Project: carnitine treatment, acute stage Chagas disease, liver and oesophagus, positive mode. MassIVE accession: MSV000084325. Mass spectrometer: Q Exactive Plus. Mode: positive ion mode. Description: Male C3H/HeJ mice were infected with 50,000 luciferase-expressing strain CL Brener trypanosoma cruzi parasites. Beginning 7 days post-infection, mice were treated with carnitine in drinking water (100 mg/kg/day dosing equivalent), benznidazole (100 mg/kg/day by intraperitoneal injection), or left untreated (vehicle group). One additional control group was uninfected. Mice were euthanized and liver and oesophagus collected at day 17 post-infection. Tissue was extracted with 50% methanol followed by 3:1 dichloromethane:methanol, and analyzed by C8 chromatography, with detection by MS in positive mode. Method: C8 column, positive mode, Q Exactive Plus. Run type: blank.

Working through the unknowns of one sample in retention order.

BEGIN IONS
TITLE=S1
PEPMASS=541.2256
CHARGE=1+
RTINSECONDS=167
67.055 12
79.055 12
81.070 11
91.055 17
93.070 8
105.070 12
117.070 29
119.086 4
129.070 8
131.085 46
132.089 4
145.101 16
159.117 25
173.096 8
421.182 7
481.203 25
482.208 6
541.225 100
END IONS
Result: Ion C24H38NaO12+, likely [M+Na]+ of C24H38O12; structure open. Estimated probability 0.72.
Structure candidates for C24H38O12 [M+Na]+, most likely first: 13% (3,5,7,9,11-pentaacetyloxy-10-methylundecyl) acetate, CC(=O)OCCC(CC(CC(CC(OC(C)=O)C(C)COC(C)=O)OC(C)=O)OC(C)=O)OC(C)=O; 9% CC(=O)OCCC(CC(CC(CC(CC(C)OC(C)=O)OC(C)=O)OC(C)=O)OC(C)=O)OC(C)=O (in silico); 78% none of these
Peak formulas, by exact mass: 67.055 = C5H7+; 79.055 = C6H7+; 81.070 = C6H9+; 91.055 = C7H7+; 93.070 = C7H9+; 105.070 = C8H9+; 117.070 = C9H9+; 119.086 = C9H11+; 129.070 = C10H9+; 131.085 = C10H11+; 145.101 = C11H13+; 159.117 = C12H15+; 173.096 = C12H13O+; 481.203 = C22H34NaO10+ (C2H4O2 lost); 541.225 = precursor

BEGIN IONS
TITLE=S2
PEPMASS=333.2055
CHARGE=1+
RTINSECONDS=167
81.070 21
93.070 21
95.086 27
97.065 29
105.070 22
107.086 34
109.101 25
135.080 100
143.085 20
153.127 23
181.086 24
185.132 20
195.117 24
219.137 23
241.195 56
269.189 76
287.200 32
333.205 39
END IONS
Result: Ion C20H29O4+, likely [M+H]+ of C20H28O4; structure open. Estimated probability 0.84.
Peak formulas, by exact mass: 81.070 = C6H9+; 93.070 = C7H9+; 95.086 = C7H11+; 97.065 = C6H9O+; 105.070 = C8H9+; 107.086 = C8H11+; 109.101 = C8H13+; 135.080 = C9H11O+ (C11H18O3 lost); 143.085 = C11H11+ (C9H18O4 lost); 153.127 = C10H17O+ (C10H12O3 lost); 181.086 = C10H13O3+ (C10H16O lost); 185.132 = C14H17+ (C6H12O4 lost); 241.195 = C18H25+ (C2H4O4 lost); 287.200 = C19H27O2+ (CH2O2 lost); 333.205 = precursor

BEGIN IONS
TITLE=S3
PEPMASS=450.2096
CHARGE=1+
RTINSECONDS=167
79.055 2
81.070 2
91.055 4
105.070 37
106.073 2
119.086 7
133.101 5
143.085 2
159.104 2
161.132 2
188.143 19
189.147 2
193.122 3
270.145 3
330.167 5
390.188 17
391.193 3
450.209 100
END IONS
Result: Small ions: 161.132 C12H17+, 143.085 C11H11+, 133.101 C10H13+, 119.086 C9H11+, 105.070 C8H9+, 91.055 C7H7+, 81.070 C6H9+, 79.055 C6H7+.

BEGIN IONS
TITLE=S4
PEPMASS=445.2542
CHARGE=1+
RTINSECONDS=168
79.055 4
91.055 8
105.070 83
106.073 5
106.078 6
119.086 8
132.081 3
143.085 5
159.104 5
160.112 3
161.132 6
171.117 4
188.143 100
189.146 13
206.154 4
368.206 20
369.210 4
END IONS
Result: Small ions: 161.132 C12H17+, 119.086 C9H11+, 105.070 C8H9+, 91.055 C7H7+. Formula candidates: C21H37N2O8+ (score 0.31, explains 87%).

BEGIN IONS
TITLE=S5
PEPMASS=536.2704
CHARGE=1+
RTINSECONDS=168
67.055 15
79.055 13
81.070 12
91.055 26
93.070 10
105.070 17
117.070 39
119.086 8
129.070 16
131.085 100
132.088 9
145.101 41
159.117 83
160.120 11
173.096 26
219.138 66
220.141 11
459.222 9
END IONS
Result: Ion C24H42NO12+, likely [M+NH4]+ of C24H38O12; structure open. Estimated probability 0.75.
Peak formulas, by exact mass: 67.055 = C5H7+; 79.055 = C6H7+; 81.070 = C6H9+; 91.055 = C7H7+; 93.070 = C7H9+; 105.070 = C8H9+; 117.070 = C9H9+; 119.086 = C9H11+; 129.070 = C10H9+; 131.085 = C10H11+; 145.101 = C11H13+; 159.117 = C12H15+; 173.096 = C12H13O+; 219.138 = C14H19O2+; 459.222 = C22H35O10+ (C2H7NO2 lost)

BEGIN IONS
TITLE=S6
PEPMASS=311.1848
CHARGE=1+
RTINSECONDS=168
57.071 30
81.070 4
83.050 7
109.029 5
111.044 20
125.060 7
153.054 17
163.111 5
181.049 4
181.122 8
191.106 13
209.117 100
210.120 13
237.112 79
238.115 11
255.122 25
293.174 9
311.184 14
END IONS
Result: Ion C17H27O5+, likely [M+H]+ of C17H26O5; structure open. Estimated probability 0.89.
Peak formulas, by exact mass: 57.071 = C4H9+; 81.070 = C6H9+; 83.050 = C5H7O+; 109.029 = C6H5O2+; 111.044 = C6H7O2+; 125.060 = C7H9O2+ (C10H18O3 lost); 153.054 = C8H9O3+ (C9H18O2 lost); 163.111 = C11H15O+ (C6H12O4 lost); 181.122 = C11H17O2+ (C6H10O3 lost); 191.106 = C12H15O2+ (C5H12O3 lost); 209.117 = C12H17O3+ (C5H10O2 lost); 237.112 = C13H17O4+ (C4H10O lost); 293.174 = C17H25O4+ (H2O lost); 311.184 = precursor

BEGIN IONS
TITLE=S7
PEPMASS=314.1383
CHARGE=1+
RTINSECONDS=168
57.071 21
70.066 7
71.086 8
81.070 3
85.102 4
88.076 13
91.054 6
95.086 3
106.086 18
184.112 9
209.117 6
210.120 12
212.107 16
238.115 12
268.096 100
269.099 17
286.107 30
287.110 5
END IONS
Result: The ion is C18H20NO4+.

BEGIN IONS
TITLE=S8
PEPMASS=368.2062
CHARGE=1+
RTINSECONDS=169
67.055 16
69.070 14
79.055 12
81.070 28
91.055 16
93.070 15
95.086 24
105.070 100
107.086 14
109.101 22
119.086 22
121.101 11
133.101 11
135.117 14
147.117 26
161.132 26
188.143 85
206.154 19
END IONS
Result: Tentative composition C19H30NO6+. Estimated probability 0.82.
Peak formulas, by exact mass: 67.055 = C5H7+; 69.070 = C5H9+; 79.055 = C6H7+; 81.070 = C6H9+; 91.055 = C7H7+; 93.070 = C7H9+; 95.086 = C7H11+; 105.070 = C8H9+; 107.086 = C8H11+; 109.101 = C8H13+; 119.086 = C9H11+; 121.101 = C9H13+; 133.101 = C10H13+; 135.117 = C10H15+; 147.117 = C11H15+; 161.132 = C12H17+; 188.143 = C13H18N+ (C6H12O6 lost); 206.154 = C13H20NO+ (C6H10O5 lost)
